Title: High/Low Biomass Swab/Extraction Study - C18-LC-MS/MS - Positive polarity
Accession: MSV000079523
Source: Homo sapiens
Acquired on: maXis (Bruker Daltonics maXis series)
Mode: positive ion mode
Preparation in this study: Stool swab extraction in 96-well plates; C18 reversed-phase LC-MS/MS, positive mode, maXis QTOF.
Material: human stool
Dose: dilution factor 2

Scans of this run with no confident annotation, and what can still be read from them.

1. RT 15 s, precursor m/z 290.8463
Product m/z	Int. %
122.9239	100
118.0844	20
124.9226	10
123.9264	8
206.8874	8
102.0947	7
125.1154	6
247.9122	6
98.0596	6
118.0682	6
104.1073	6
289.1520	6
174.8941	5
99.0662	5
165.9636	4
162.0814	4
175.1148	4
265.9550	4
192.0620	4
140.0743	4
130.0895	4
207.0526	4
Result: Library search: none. Formula: undetermined.

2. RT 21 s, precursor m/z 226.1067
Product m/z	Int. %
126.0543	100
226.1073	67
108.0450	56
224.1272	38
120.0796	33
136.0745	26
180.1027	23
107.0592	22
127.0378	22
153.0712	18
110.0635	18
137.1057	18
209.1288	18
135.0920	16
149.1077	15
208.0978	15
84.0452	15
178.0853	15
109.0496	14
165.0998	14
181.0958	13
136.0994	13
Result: Ion C11H16NO4+, likely [M+H]+ of C11H15NO4; structure open.

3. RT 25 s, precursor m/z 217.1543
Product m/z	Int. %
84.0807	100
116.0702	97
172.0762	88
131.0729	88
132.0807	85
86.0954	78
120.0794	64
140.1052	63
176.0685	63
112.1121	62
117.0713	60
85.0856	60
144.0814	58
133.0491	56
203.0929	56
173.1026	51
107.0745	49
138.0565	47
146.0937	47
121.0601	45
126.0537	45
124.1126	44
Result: Best ion formula, uncertain: C10H21N2O3+. The call may need more than this one scan.

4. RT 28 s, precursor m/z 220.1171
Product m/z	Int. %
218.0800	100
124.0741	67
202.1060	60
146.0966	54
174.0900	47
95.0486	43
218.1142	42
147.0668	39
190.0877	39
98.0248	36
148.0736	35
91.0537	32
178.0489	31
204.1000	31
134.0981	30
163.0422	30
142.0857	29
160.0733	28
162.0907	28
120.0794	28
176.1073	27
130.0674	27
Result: Best ion formula, uncertain: C9H18NO5+.

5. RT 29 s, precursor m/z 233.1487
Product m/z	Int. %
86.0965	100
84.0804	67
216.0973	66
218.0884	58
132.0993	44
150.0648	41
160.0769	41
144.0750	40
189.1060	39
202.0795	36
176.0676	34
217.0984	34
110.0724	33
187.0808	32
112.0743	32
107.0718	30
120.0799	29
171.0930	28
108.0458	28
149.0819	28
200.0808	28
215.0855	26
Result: Best ion formula, uncertain: C10H21N2O4+. Some main peaks are unassigned, so the spectrum may be mixed.

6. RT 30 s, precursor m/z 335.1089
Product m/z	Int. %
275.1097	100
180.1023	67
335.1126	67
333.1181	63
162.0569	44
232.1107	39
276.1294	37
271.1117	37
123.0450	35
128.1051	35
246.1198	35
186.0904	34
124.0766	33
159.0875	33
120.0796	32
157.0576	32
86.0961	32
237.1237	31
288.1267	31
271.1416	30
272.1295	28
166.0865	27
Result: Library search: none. Formula: undetermined. By mass alone: 120.0796 C8H10N+, 86.0961 C5H12N+.

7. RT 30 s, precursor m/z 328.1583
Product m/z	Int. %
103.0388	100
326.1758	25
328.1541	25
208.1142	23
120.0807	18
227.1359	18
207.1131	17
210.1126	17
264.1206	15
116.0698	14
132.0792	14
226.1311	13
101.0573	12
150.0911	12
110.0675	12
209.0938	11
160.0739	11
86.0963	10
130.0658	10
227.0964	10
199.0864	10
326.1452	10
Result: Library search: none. Formula: undetermined. By mass alone: 150.0911 C9H12NO+, 120.0807 C8H10N+, 116.0698 C5H10NO2+, 103.0388 C4H7O3+, 86.0963 C5H12N+.

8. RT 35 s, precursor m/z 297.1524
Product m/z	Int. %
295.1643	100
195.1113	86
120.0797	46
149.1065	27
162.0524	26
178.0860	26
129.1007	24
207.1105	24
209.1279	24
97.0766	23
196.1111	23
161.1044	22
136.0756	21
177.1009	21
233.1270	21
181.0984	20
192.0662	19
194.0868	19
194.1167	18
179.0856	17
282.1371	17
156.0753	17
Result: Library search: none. Formula: undetermined.

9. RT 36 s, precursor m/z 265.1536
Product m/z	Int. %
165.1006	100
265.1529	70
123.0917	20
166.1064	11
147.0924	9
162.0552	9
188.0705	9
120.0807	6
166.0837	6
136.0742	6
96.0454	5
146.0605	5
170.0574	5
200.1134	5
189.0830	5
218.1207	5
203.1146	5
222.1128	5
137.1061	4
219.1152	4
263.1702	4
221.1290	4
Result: Best ion formula, uncertain: C14H21N2O3+.

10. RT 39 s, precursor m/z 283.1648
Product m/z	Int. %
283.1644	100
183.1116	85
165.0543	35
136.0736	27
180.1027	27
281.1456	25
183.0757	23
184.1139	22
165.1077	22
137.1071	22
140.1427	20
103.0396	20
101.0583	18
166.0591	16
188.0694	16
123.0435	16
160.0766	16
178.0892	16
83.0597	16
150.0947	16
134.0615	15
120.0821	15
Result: Best ion formula, uncertain: C14H23N2O4+. Another ion of the same compound would help confirm this.

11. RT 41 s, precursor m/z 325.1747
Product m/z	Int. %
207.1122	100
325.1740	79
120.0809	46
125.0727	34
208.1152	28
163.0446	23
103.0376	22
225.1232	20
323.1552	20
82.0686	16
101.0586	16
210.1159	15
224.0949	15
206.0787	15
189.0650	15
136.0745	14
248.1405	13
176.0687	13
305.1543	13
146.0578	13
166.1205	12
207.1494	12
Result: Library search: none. Formula: undetermined. By mass alone: 120.0809 C8H10N+.

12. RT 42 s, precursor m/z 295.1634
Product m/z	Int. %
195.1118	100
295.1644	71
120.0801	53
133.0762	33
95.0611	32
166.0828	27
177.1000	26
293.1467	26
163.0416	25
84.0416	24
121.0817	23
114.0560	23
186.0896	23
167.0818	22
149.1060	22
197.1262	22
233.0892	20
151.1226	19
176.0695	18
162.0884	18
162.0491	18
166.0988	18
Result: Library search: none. Ranked ion formulas (unconfirmed): C15H23N2O4+ (44% of fragment height). Neutral losses: C6H10O4 to 149.1060. By mass alone: 151.1226 C9H15N2+, 149.1060 C9H13N2+, 120.0801 C8H10N+.

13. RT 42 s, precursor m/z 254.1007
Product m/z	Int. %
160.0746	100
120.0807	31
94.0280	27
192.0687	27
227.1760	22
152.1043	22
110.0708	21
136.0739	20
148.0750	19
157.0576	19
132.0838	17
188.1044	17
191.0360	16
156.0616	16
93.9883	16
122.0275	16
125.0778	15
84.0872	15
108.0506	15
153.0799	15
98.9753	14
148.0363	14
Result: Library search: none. Ranked ion formulas (unconfirmed): C12H16NO5+ (32% of fragment height). By mass alone: 120.0807 C8H10N+, 110.0708 C5H8N3+.

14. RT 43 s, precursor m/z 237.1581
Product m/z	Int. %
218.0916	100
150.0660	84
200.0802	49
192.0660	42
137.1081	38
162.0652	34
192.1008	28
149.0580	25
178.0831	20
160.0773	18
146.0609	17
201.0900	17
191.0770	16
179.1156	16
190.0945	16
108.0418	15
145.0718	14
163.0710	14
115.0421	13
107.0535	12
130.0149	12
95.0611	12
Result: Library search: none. Formula: undetermined. Neutral losses: C2H7N to 192.1008.

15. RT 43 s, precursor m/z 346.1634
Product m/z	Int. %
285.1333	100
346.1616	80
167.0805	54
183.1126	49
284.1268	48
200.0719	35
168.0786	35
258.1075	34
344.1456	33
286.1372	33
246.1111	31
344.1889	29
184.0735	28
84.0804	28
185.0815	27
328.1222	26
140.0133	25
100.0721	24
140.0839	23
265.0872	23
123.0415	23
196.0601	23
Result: Best ion formula, uncertain: C19H24NO5+. This scan alone may not settle the call.

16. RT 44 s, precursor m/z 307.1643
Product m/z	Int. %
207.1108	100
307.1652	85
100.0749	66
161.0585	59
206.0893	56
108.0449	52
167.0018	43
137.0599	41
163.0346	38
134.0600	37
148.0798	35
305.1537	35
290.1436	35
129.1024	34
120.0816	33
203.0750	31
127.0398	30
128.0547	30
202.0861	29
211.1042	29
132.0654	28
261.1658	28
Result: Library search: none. Formula: undetermined. By mass alone: 137.0599 C8H9O2+, 132.0654 C5H10NO3+, 129.1024 C6H13N2O+.

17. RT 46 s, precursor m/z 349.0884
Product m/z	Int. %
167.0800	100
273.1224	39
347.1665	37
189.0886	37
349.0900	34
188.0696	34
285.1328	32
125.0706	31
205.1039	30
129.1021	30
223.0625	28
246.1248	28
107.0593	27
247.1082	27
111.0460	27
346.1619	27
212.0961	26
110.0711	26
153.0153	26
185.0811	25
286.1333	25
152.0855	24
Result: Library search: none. Formula: undetermined. By mass alone: 129.1021 C6H13N2O+, 125.0706 C6H9N2O+, 107.0593 C6H7N2+.

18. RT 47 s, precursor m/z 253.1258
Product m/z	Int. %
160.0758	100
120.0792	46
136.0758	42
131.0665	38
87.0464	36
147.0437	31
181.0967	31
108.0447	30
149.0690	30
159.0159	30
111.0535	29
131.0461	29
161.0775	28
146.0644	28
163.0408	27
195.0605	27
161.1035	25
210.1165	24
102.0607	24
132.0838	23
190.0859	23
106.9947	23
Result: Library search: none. Formula: undetermined.

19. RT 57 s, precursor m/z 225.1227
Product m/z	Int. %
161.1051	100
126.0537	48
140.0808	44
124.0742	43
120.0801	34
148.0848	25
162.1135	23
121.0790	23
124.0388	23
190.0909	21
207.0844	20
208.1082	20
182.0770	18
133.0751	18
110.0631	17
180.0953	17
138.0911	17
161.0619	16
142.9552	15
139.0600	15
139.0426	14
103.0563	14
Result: Best ion formula, uncertain: C11H17N2O3+. Some main peaks are unassigned, so the spectrum may be mixed.

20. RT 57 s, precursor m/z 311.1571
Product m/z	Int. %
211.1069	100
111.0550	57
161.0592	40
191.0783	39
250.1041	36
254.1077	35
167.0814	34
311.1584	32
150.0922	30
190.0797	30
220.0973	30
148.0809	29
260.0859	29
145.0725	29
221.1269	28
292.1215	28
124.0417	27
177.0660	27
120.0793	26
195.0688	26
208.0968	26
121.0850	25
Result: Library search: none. Formula: undetermined. By mass alone: 121.0850 C5H13O3+, 111.0550 C5H7N2O+.

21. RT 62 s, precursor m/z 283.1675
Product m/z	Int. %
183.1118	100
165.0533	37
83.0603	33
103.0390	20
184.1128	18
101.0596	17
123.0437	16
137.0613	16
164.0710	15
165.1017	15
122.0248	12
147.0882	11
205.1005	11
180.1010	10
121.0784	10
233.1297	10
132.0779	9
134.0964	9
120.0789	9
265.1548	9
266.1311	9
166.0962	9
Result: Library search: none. Formula: undetermined. By mass alone: 134.0964 C9H12N+, 123.0437 C7H7O2+, 101.0596 C5H9O2+, 83.0603 C4H7N2+.

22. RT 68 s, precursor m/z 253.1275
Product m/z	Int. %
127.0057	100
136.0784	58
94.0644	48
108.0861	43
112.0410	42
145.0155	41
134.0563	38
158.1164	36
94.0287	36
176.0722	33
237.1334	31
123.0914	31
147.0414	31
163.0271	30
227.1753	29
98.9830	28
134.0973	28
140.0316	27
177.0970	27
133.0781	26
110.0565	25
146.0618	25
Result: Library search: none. Formula: undetermined. By mass alone: 123.0914 C7H11N2+, 94.0644 C6H8N+, 94.0287 C5H4NO+.
